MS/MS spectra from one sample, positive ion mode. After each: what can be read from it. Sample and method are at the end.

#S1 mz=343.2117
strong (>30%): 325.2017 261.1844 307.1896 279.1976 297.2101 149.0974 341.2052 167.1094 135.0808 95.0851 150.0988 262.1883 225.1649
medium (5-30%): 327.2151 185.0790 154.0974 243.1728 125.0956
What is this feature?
Precursor loses H2O to 325.2017, 2 H2O to 307.1896. Ranked ion formulas (unconfirmed): C18H31O6+, score 0.92. If C18H31O6+: fragment formulas: 325.2017 C18H29O5+, 307.1896 C18H27O4+, 261.1844 C17H25O2+, 243.1728 C17H23O+, 225.1649 C17H21+, 135.0808 C9H11O+, 125.0956 C8H13O+, 95.0851 C7H11+. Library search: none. Elutes at 283 s.

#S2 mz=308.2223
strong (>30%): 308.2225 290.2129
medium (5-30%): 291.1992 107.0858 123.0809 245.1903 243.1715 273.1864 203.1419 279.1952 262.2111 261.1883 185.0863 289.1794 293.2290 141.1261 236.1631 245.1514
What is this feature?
The ion is C18H30NO3+. Elutes at 283 s.

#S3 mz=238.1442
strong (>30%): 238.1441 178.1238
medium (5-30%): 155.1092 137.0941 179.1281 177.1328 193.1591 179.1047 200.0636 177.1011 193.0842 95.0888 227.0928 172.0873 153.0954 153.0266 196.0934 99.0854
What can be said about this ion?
The ion is C13H20NO3+. Elutes at 283 s.

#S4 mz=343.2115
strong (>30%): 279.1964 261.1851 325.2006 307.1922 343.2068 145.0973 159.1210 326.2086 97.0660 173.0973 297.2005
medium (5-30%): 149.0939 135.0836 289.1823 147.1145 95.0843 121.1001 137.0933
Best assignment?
The ion is C18H31O6+. This ion alone may not settle the call. Elutes at 284 s.

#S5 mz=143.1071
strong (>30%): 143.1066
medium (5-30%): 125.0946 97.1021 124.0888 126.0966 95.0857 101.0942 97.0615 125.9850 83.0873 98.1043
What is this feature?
C8H15O2+; most likely C8H14O2 as [M+H]+. No structure assigned. Elutes at 284 s.

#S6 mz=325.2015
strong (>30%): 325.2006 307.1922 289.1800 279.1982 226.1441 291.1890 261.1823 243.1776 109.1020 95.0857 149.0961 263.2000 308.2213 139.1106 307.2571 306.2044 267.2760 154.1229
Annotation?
C18H29O5+; most likely C18H28O5 as [M+H]+. No structure assigned. Much of the strong signal is not assigned to this ion. Elutes at 284 s.

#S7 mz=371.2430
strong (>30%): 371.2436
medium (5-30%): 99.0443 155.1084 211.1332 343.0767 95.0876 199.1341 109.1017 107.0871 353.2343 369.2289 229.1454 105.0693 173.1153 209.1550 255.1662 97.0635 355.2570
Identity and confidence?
Best ion formula, uncertain: C20H35O6+. Elutes at 284 s.

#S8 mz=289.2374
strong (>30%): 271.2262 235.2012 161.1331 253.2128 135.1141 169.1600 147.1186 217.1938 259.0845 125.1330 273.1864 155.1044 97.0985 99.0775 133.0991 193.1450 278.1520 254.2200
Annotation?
C16H33O4+; most likely C16H32O4 as [M+H]+. No structure assigned. Much of the strong signal is not assigned to this ion. Elutes at 284 s.

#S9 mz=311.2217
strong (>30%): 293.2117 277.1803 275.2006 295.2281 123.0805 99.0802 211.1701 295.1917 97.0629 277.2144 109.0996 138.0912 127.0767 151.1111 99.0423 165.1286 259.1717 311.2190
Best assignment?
The ion is C18H31O4+. Elutes at 285 s.

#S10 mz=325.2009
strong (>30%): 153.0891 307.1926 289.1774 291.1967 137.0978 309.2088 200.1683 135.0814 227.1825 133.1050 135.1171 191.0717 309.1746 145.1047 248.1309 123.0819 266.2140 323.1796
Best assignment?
The ion is C18H29O5+. A better scan would help confirm this. Much of the strong signal is not assigned to this ion. Elutes at 285 s.

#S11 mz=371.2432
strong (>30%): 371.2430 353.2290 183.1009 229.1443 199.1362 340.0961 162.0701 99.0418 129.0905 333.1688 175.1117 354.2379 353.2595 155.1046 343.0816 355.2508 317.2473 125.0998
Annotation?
Best ion formula, uncertain: C20H35O6+. Much of the strong signal is not assigned to this ion. Elutes at 285 s.

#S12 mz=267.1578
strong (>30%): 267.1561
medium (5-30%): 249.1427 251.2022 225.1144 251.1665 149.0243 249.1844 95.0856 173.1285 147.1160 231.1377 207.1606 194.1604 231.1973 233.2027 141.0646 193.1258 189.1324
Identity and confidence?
Best ion formula, uncertain: C13H24NaO4+. A better scan would help confirm this. Elutes at 286 s.

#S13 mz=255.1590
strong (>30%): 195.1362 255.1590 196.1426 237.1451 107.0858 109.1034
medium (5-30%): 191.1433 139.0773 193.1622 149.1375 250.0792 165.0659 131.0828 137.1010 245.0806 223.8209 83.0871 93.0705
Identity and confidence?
Best ion formula, uncertain: C14H23O4+. Much of the strong signal is not assigned to this ion. Elutes at 286 s.

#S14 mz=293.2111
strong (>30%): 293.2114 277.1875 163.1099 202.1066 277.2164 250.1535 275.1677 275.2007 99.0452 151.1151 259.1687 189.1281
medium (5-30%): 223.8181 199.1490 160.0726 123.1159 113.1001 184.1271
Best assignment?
Best ion formula, uncertain: C18H29O3+. Much of the strong signal is not assigned to this ion. Elutes at 286 s.

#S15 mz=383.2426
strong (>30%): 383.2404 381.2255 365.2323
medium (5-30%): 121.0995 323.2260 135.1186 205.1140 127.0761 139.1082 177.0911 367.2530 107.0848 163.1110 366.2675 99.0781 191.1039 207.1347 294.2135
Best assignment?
Best ion formula, uncertain: C21H35O6+. Much of the strong signal is not assigned to this ion. Elutes at 286 s.

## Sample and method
Listed for the study as a whole: Homo sapiens, environmental samples
Instrument: maXis
Preparation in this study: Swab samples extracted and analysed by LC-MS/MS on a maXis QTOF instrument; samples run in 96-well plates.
Sample: material: house wall surface
Project: Amazon skin and environmental samples
